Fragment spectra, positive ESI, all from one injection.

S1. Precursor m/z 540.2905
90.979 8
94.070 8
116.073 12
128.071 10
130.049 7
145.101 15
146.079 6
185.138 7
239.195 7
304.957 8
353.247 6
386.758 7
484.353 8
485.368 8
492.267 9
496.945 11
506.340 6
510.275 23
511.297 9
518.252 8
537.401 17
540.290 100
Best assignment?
Low-mass fragments fit 116.073 C5H10NO2+. It comes off at 4.0 min.

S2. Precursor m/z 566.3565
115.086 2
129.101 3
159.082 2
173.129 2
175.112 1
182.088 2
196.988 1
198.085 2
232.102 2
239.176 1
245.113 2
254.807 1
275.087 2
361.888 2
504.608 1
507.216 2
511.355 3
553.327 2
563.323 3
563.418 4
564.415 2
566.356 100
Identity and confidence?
Best ion formula, uncertain: C31H49N3NaO5+. This ion alone may not settle the call. It comes off at 4.4 min.

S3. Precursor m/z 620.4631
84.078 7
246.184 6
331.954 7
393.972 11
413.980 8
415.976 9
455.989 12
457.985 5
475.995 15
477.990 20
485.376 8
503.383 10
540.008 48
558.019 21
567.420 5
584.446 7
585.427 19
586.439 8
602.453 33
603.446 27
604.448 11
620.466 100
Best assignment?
C35H62N3O6+; most likely C35H61N3O6 as [M+H]+. No structure assigned. It comes off at 4.2 min.

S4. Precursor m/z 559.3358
87.975 2
124.036 2 C4H7NNaO2+
130.052 3 C5H8NO3+
133.969 2
151.053 6
152.033 5 C5H7NNaO3+
154.084 2 C6H13NNaO2+
169.058 11 C5H10N2NaO3+
199.025 2 C8H7O6+
199.180 2 C11H23N2O+
242.123 2 C8H20NO7+
243.101 2
304.884 2
412.281 4
413.282 2
428.258 2
431.270 4
431.846 2
489.520 2
542.311 8 C29H45NNaO7+ (NH3 lost)
543.317 5
559.336 100 C29H48N2NaO7+ precursor
Annotation?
Best ion formula, uncertain: C29H48N2NaO7+. Class: Steroids and steroid derivatives. It comes off at 3.9 min.

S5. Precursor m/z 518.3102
84.079 52 C5H10N+
128.031 11 C3H7NNaO3+
130.086 18 C6H12NO2+
147.116 21
166.123 6
175.111 6
227.145 6 C16H19O+
253.206 4
295.203 6 C19H28NaO+
319.250 5 C17H35O5+ (C10H10NNaO2 lost)
337.252 7
413.272 19
414.264 6
431.279 14
456.309 8 C26H43NNaO4+ (CH2O3 lost)
456.345 11
483.357 9
500.301 33 C27H43NNaO6+ (H2O lost)
501.314 8
501.401 5
502.366 6
518.312 100 C27H45NNaO7+ precursor
Identity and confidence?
Best ion formula, uncertain: C27H45NNaO7+. It comes off at 4.0 min.

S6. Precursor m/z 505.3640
84.077 8
95.086 12 C7H11+
115.086 46 C5H11N2O+
116.069 72
117.074 5
121.025 5 C2H5N2O4+
133.061 9 C4H9N2O3+
133.097 31 C5H13N2O2+
155.106 5
159.059 5
161.132 9 C12H17+
191.147 8
211.150 24 C16H19+
215.135 5
339.275 5
449.267 5
468.250 6
469.342 6 C29H45N2O3+ (2 H2O lost)
487.351 32 C29H47N2O4+ (H2O lost)
488.349 7
489.371 12
505.366 100 C29H49N2O5+ precursor
Best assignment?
Best ion formula, uncertain: C29H49N2O5+. It comes off at 3.9 min.

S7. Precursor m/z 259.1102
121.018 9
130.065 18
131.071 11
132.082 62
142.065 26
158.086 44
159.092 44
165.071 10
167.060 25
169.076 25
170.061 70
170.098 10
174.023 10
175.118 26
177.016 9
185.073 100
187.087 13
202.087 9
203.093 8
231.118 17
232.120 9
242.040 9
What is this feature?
Tentative formulas, best first: C11H19N2O3S+ (score 0.15, explains 70%); C14H15N2O3+ (score 0.08, explains 81%). Precursor loses CO to 231.118. It comes off at 3.8 min.

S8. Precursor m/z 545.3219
111.075 11
155.042 73 C4H8N2NaO3+
158.096 34
175.120 61 C9H16N2Na+
239.127 13
282.073 13
319.193 10
325.144 11
326.135 10
384.933 12
387.024 10
412.281 27
430.288 20
456.309 14
499.355 10
512.378 11
513.351 13
528.293 59 C28H43NNaO7+ (NH3 lost)
529.295 17
530.403 13
543.379 38
545.322 100 C28H46N2NaO7+ precursor
What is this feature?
Best ion formula, uncertain: C28H46N2NaO7+. It comes off at 3.9 min.

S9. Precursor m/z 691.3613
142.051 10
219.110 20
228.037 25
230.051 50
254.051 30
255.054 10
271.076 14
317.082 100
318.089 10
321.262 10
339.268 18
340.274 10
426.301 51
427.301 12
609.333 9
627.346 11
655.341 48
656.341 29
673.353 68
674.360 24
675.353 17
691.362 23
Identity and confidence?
Tentative formulas, best first: C39H51N2O9+ (score 0.18, explains 96%). Precursor loses H2O to 673.353, 2 H2O to 655.341, CH2O2 + H2O to 627.346. It comes off at 4.2 min.

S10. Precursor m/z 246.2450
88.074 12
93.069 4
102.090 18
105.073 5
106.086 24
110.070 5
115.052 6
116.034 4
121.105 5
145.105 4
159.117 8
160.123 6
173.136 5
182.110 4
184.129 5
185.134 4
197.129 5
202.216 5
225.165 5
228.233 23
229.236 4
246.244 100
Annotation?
Best ion formula, uncertain: C14H32NO2+. It comes off at 3.9 min.

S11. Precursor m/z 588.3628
158.962 5
177.130 4 C12H17O+
193.048 5
198.087 9
205.099 4
213.158 6 C9H22N2NaO2+
228.134 4
241.149 4
243.063 8
248.087 7
252.197 4
303.046 4
309.139 5
322.252 6
409.991 4
410.035 4
412.187 4
471.030 4
525.589 5
539.802 5
571.330 18
588.363 100 C30H51N3NaO7+ precursor
Best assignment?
C30H51N3NaO7+; most likely C30H51N3O7 as [M+Na]+. No structure assigned. A better scan would help confirm this. It comes off at 3.9 min.

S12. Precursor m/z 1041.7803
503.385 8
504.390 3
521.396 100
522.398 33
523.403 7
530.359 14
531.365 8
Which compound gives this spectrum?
Composition C60H105N4O10+; not identified further. This ion alone may not settle the call. Much of the strong signal is not assigned to this ion. It comes off at 4.1 min.

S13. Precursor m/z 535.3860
115.086 1 C5H11N2O+
116.071 2 C5H10NO2+
121.103 1 C9H13+
147.115 1 C6H15N2O2+
158.093 7 C6H12N3O2+
159.095 1
175.120 13 C6H15N4O2+
176.121 2
181.075 1
199.149 1 C15H19+
283.243 3
299.103 4
307.251 1
325.255 3 C23H33O+
326.251 1 C22H32NO+
440.321 2 C28H42NO3+ (CH9N3O2 lost)
482.338 4 C29H44N3O3+ (2 H2O + NH3 lost)
483.347 1
501.368 1
517.370 4
518.377 2
535.385 100 C29H51N4O5+ precursor
Best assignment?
C29H51N4O5+; most likely C29H50N4O5 as [M+H]+. No structure assigned. It comes off at 3.8 min.
Structure candidates for C29H50N4O5 [M+H]+, most likely first: CC(CCC(=O)NC(CCCNC(=N)N)C(=O)O)C1CCC2C1CCC1C2C(O)CC2CC(O)CCC21C (in silico) 0.11; something else 0.89

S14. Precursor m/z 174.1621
84.959 19
86.097 17 C5H12N+ (C3H8N2O lost)
87.095 5
90.900 28
92.898 7
97.966 5
103.123 5 C5H15N2+ (C3H5NO lost)
104.008 12
112.910 5
116.992 8
122.018 5
126.994 7
129.082 5
129.103 100 C6H13N2O+ (C2H7N lost)
130.106 13
131.928 6
134.942 8
159.084 6
Which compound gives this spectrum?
Composition C8H20N3O+; not identified further. A better scan would help confirm this. It comes off at 4.0 min.
Structure candidates for C8H19N3O [M+H]+, most likely first: 1-[3-(dimethylamino)propyl]-3-ethylurea, CCNC(=O)NCCCN(C)C 0.16; something else 0.84

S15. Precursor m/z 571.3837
137.068 3
175.118 3
179.091 9
180.073 2
181.084 1
197.104 3
497.352 1
511.351 11 C29H48N2NaO4+ (CH4N2O lost)
512.341 4 C29H47NNaO5+ (CH5N3 lost)
513.345 1
527.307 2
536.354 4
545.323 2
546.325 1
549.404 16
550.408 8
551.403 1
553.374 11 C30H50N4NaO4+ (H2O lost)
554.363 11 C30H49N3NaO5+ (NH3 lost)
555.369 5
569.352 1
571.384 100 C30H52N4NaO5+ precursor
What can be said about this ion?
Composition C30H52N4NaO5+; not identified further. It comes off at 4.2 min.

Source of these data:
Acquired on: maXis
Study design: Synthetic mixtures of conjugated bile acids were made by coupling bile acids with amino acids and analysed by LC-MS/MS to build reference spectra. These standards support reverse metabolomics searches of public data. There are no biological groups to compare.
Run details: material: synthetic conjugated bile acid mixture (bile acids CA, CDCA, DCA, HDCA, UDCA, muricholic acids with amino acids); run type: standard; method: maXis Q-ToF LC-MS/MS
Project: Synthetic Conjugated Bile Acid Mixtures qtof
